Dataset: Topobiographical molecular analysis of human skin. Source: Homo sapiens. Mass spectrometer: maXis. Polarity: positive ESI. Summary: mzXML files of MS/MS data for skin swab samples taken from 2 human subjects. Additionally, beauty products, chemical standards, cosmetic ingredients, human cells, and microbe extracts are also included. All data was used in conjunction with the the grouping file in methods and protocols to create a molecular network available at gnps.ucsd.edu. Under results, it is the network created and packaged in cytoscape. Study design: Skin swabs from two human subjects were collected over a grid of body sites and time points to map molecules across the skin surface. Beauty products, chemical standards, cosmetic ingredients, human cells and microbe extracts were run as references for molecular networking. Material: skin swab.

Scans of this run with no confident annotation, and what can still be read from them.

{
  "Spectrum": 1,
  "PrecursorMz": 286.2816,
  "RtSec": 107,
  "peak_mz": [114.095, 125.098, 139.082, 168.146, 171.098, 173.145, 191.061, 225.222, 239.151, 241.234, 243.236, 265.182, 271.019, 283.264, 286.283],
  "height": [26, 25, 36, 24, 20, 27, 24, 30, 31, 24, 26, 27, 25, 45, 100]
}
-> Best ion formula, uncertain: C18H37O2+. The selected precursor is its M+1 isotope peak.

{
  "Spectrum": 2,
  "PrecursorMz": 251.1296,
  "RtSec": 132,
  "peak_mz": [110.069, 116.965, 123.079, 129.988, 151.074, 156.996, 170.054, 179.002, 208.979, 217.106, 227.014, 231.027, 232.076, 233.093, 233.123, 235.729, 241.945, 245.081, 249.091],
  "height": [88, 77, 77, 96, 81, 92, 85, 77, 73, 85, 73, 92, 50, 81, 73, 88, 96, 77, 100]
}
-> Best ion formula, uncertain: C14H19O4+. Possibly formed in the source.

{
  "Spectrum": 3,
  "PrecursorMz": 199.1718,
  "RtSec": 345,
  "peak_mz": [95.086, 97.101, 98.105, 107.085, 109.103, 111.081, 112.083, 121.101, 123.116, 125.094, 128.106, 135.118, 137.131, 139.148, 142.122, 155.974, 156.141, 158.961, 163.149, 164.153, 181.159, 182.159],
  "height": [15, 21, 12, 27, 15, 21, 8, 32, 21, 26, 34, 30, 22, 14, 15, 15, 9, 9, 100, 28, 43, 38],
  "assignment": ["C7H11+ loss of C5H12O2", "C7H13+ loss of C5H10O2", "", "C8H11+ loss of C4H12O2", "", "C7H11O+ loss of C5H12O", "", "C9H13+ loss of C3H10O2", "C9H15+ loss of C3H8O2", "C8H13O+ loss of C4H10O", "", "C10H15+ loss of C2H8O2", "C10H17+ loss of C2H6O2", "C10H19+ loss of C2H4O2", "", "", "", "", "C12H19+ loss of 2 H2O", "", "C12H21O+ loss of H2O", ""]
}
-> Best ion formula, uncertain: C12H23O2+.
Possible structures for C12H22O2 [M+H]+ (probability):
7-Hexyloxepan-2-one, CCCCCCC1CCCCC(=O)O1 (10%)
5-Dodecanolide, CCCCCCCC1CCCC(=O)O1 (7%)
10-Methylundecan-5-olide, CC(C)CCCCC1CCCC(=O)O1 (4%)
none of these (79%)

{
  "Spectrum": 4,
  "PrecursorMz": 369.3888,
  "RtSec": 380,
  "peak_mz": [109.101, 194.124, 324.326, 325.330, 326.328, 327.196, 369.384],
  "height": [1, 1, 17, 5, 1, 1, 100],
  "assignment": ["C8H13+", "", "C21H42NO+ loss of C2H7N", "", "", "", "C23H49N2O+ (precursor)"]
}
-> Likely Stearamidopropyl dimethylamine, CCCCCCCCCCCCCCCCCC(=O)NCCCN(C)C or a close isomer (C23H48N2O, [M+H]+).
Possible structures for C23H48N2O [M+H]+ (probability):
Stearamidopropyl dimethylamine, CCCCCCCCCCCCCCCCCC(=O)NCCCN(C)C (80%)
none of these (20%)

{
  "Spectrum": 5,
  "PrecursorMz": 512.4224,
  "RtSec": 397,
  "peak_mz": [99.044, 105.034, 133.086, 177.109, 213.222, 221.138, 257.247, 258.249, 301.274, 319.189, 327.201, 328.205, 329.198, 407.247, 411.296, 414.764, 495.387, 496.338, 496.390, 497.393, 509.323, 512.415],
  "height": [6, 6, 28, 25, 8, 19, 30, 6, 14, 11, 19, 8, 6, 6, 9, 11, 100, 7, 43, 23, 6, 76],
  "assignment": ["C5H7O2+", "C7H5O+", "C6H13O3+", "", "C14H29O+", "C10H21O5+", "C16H33O2+", "", "", "", "C14H31O8+ loss of C12H27N", "", "", "", "C20H43O8+ loss of C6H15N", "", "C26H55O8+ loss of NH3", "", "", "", "", "C26H58NO8+ (precursor)"]
}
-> [M+NH4]+ of C26H54O8; a weak lead is Dodecylheptaglycol, CCCCCCCCCCCCOCCOCCOCCOCCOCCOCCOCCO or something close to it.
Possible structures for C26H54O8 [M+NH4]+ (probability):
Dodecylheptaglycol, CCCCCCCCCCCCOCCOCCOCCOCCOCCOCCOCCO (51%)
none of these (49%)

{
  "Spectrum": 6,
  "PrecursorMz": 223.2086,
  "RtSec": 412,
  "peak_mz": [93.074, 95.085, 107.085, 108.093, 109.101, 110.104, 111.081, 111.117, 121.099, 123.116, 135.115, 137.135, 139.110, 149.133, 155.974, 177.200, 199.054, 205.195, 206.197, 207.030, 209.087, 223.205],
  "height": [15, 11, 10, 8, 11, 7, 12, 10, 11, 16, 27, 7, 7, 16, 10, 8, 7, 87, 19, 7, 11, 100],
  "assignment": ["", "C7H11+ loss of C8H16O", "C8H11+ loss of C7H16O", "", "C8H13+ loss of C7H14O", "", "C7H11O+ loss of C8H16", "C8H15+ loss of C7H12O", "C9H13+ loss of C6H14O", "C9H15+ loss of C6H12O", "C10H15+ loss of C5H12O", "", "C9H15O+ loss of C6H12", "C11H17+ loss of C4H10O", "", "", "", "C15H25+ loss of H2O", "", "", "", "C15H27O+ (precursor)"]
}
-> Best ion formula, uncertain: C15H27O+.
Possible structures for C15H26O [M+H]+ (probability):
Bisabolol, CC(C)=CCCC(C)(O)C1CC=C(C)CC1 (26%)
nerolidol, C=CC(C)(O)CCC=C(C)CCC=C(C)C (4%)
none of these (70%)

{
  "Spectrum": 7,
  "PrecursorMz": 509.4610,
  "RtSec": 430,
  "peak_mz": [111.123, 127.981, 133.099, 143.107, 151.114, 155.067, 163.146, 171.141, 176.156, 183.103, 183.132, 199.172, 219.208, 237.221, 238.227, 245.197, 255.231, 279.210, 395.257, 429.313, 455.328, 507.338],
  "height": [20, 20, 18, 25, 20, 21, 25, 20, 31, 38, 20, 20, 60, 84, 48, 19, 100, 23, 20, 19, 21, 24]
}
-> Best ion formula, uncertain: C32H61O4+. A better scan would help confirm this.

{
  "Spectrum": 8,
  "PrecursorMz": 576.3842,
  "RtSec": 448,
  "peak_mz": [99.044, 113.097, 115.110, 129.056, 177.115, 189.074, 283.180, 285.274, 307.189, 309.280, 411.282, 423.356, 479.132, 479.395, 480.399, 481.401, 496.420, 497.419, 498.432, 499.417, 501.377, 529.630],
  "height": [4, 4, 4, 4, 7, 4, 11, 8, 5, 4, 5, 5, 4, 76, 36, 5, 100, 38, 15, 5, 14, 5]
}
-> Best ion formula, uncertain: C26H58NO10S+.

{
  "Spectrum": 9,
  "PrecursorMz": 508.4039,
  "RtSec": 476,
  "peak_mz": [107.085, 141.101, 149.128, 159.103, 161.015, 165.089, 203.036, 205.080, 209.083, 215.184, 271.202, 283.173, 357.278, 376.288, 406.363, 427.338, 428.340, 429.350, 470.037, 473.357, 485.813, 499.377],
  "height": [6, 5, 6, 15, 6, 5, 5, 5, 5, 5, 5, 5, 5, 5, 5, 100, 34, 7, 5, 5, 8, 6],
  "assignment": ["C8H11+", "", "", "", "", "C10H13O2+", "", "", "", "", "C19H27O+", "", "", "", "C26H48NO2+ loss of C4H6O3", "C25H47O5+ loss of C5H7N", "", "C25H49O5+ loss of C5H5N", "", "C30H49O4+ loss of H2O + NH3", "", ""]
}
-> Best ion formula, uncertain: C30H54NO5+. A better scan would help confirm this.

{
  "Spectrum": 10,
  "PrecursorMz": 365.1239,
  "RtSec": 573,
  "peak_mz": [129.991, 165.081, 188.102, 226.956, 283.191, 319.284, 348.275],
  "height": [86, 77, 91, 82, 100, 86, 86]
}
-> Best ion formula, uncertain: C16H22NaO8+. Another ion of the same compound would help confirm this.

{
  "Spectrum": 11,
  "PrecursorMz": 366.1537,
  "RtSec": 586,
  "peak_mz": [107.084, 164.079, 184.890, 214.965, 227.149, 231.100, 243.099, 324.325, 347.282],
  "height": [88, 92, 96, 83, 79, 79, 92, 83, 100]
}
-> Best ion formula, uncertain: C16H25NNaO7+. Another ion of the same compound would help confirm this.
